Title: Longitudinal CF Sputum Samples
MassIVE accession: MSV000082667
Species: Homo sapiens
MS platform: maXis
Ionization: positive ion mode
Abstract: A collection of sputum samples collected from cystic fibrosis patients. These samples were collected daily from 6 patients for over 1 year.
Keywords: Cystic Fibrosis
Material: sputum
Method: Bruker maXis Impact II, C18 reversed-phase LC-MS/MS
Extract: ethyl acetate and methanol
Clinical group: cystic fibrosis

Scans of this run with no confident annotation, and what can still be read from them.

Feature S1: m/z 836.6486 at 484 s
#1 748.4947 / 161
#2 747.4930 / 167
#3 696.6276 / 139 (C46H82NO3+ (C3H9O4P lost))
#4 695.6238 / 259
#5 693.6148 / 183
#6 655.5594 / 147
#7 654.5546 / 172
#8 653.5493 / 387
#9 652.5392 / 142 (C39H75NO4P+ (C10H16O3 lost))
#10 651.5402 / 282
#11 577.5144 / 328
#12 474.3634 / 215
#13 362.2696 / 160 (C22H36NO3+)
#14 361.2756 / 522
#15 341.3027 / 291 (C21H41O3+)
#16 207.9956 / 213
#17 184.0745 / 999
#18 109.1018 / 177 (C8H13+)
Which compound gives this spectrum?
Best ion formula, uncertain: C49H91NO7P+. This scan alone may not settle the call. Estimated probability 0.68.

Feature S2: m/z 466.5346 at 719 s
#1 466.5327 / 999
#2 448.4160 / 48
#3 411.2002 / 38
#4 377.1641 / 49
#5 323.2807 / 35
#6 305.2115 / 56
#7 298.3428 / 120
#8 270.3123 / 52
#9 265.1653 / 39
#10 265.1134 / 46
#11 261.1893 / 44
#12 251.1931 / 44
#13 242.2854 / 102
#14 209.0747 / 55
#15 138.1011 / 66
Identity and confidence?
Best ion formula, uncertain: C32H68N+.

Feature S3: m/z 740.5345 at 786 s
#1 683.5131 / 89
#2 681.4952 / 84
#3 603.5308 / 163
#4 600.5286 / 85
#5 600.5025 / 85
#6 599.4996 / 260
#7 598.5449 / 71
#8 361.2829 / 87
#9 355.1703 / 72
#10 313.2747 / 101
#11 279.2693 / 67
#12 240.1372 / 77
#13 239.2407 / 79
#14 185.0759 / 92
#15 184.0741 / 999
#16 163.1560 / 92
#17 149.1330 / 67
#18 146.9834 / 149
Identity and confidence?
By mass alone: 163.1560 C6H19N4O+, 149.1330 C11H17+.
